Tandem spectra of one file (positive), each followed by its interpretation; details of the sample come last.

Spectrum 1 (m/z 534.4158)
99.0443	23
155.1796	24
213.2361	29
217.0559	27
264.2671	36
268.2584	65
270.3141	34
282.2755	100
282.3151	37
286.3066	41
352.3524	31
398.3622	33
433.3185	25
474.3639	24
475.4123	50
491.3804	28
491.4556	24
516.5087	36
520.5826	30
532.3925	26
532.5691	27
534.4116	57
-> By mass alone: 155.1796 C11H23+, 99.0443 C5H7O2+. Formula: undetermined. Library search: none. It comes off at 576 s.

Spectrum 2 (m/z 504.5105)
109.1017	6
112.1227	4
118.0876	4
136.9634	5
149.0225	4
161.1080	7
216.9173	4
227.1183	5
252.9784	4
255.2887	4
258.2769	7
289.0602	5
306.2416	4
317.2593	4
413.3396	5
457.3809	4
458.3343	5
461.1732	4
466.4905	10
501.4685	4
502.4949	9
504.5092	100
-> Tentative composition C32H67NNaO+. Another ion of the same compound would help confirm this. It comes off at 780 s.

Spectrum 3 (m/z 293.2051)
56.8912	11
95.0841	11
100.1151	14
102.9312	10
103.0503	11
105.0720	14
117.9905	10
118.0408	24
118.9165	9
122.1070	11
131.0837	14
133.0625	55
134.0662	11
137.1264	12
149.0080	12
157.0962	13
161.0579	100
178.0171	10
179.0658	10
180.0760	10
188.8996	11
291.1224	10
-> Formula: undetermined. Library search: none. It comes off at 454 s.

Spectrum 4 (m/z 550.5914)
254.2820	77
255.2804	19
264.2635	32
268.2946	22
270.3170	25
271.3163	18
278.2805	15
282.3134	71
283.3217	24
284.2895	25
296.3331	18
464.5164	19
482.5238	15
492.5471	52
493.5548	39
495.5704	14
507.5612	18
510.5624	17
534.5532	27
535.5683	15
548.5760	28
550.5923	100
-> Formula candidates: C37H76NO+ 0.61. Top candidate: [M+H]+ of C37H75NO. If C37H76NO+: main product ions: 510.5624 C34H72NO+, 492.5471 C34H70N+, 464.5164 C32H66N+, 282.3134 C19H40N+, 254.2820 C17H36N+. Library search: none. It comes off at 740 s.

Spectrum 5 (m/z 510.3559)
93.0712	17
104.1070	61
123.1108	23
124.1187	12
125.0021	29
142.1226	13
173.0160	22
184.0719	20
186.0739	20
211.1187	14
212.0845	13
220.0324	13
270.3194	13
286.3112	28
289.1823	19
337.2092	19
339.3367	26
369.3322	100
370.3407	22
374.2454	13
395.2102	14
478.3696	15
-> By mass alone: 142.1226 C8H16NO+, 104.1070 C5H14NO+. Often a marker: 104.1070 (choline); isomers are possible. Formula: undetermined. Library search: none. It comes off at 449 s.

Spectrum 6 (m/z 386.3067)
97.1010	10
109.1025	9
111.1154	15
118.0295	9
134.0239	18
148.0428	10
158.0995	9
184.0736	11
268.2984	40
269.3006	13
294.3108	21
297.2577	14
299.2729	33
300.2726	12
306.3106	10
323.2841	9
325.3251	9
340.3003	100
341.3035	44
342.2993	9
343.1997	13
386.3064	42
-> Losses from the precursor: CH2O2 to 340.3003. By mass alone: 111.1154 C8H15+, 97.1010 C7H13+. Formula: undetermined. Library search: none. It comes off at 460 s.

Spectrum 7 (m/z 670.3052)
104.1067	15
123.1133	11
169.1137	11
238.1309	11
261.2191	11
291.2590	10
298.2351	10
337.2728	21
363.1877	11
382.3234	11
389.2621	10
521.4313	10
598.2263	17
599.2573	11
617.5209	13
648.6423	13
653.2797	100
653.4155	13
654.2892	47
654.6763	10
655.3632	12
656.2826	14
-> Losses from the precursor: NH3 to 653.2797. By mass alone: 104.1067 C5H14NO+. Formula: undetermined. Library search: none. It comes off at 535 s.

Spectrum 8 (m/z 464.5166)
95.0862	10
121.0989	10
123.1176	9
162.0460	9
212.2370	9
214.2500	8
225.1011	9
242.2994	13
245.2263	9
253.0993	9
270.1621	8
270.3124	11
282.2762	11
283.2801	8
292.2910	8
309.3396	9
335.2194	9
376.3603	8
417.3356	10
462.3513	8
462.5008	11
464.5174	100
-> Tentative composition C32H66N+. Another ion of the same compound would help confirm this. It comes off at 615 s.

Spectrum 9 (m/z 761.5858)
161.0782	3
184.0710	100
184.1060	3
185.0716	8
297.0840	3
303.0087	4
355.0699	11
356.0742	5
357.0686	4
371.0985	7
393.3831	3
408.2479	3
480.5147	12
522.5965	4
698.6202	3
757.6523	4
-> Tentative composition C42H83NO8P+. The selected precursor is its M+1 isotope peak. (p = 0.55). It comes off at 648 s.

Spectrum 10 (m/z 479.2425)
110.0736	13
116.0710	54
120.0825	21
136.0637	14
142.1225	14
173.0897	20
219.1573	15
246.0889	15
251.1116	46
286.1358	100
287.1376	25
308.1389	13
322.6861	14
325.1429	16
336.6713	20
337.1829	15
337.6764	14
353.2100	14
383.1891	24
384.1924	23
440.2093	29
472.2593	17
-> By mass alone: 142.1225 C8H16NO+, 116.0710 C5H10NO2+. Formula: undetermined. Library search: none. It comes off at 180 s.

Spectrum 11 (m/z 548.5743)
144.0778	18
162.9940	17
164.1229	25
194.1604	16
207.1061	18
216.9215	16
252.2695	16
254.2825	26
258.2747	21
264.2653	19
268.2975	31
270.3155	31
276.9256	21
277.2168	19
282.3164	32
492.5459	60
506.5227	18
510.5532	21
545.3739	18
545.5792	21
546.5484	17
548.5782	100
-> Formula candidates: C37H74NO+ 0.26. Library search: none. It comes off at 736 s.

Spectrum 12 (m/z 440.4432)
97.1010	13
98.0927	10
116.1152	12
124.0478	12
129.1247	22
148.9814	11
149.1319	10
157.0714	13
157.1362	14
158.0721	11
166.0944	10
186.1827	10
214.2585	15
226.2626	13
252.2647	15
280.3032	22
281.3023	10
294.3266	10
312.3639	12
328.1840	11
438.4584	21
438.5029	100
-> By mass alone: 149.1319 C11H17+, 97.1010 C7H13+. Formula: undetermined. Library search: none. It comes off at 661 s.

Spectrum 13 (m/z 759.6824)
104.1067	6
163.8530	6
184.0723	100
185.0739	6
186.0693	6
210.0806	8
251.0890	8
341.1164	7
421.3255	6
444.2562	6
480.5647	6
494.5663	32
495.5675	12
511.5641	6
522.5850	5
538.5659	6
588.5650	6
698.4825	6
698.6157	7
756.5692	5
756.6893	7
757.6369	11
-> By mass alone: 104.1067 C5H14NO+. Formula: undetermined. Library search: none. It comes off at 767 s.

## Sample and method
Species: Homo sapiens
Instrument: maXis
Study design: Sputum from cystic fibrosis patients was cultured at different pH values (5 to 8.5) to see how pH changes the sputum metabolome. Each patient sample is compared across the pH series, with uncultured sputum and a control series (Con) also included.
This injection: material: cystic fibrosis sputum; treatment: culture in medium at set pH; dose: pH 5.5; clinical group: cystic fibrosis
Title: WinCF pH Experiment Dec 2015
MassIVE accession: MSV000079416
